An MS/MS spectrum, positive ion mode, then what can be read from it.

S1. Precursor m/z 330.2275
295.0968 (100), 183.1020 (97, C10H15O3+), 127.0756 (82, C7H11O2+), 125.0964 (73, C8H13O+), 149.0599 (73, C9H9O2+), 277.1436 (69), 125.0599 (69, C7H9O2+), 99.0441 (60, C5H7O2+), 237.1122 (59), 267.1017 (55), 95.0856 (54, C7H11+), 107.0857 (52, C8H11+), 295.1535 (50), 297.1337 (48), 267.1593 (47, C15H23O4+ loss of C2H9NO), 81.0700 (44, C6H9+), 155.1067 (42, C9H15O2+), 209.1174 (42), 191.1070 (42), 193.1230 (41), 137.0965 (40, C9H13O+), 123.0807 (40, C8H11O+), 101.0598 (38, C5H9O2+), 133.1015 (38, C10H13+), 249.1489 (37, C15H21O3+ loss of C2H11NO2), 141.0913 (36, C8H13O2+), 143.1069 (36, C8H15O2+), 165.0913 (36, C10H13O2+)
ID: Ion C17H32NO5+, likely [M+NH4]+ of C17H28O5; structure open. Estimated probability 0.76. RT = 188 s

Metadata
Source: Homo sapiens
Mass spectrometer: Q Exactive
Study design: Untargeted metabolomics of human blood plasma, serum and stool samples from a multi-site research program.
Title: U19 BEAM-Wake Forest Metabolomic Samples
